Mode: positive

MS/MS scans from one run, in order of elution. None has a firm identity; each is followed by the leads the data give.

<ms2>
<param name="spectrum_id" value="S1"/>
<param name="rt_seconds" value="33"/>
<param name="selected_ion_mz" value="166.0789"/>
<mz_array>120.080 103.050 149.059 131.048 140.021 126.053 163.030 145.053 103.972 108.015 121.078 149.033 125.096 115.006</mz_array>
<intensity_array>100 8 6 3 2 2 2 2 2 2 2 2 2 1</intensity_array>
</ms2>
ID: Unassigned.

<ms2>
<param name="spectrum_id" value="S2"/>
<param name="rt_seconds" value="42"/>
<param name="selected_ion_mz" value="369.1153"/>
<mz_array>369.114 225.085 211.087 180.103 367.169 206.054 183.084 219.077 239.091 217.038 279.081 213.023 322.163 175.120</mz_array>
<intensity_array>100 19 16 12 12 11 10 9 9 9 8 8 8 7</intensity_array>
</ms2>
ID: Unassigned.

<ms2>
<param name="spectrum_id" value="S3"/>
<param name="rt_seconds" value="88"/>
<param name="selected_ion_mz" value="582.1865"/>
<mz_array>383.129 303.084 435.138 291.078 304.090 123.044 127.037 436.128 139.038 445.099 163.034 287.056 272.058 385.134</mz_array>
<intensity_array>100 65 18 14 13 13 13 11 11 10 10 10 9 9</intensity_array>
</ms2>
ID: Mass differences fit C6H10O4 to 436.128. By mass alone: 123.044 C7H7O2+.
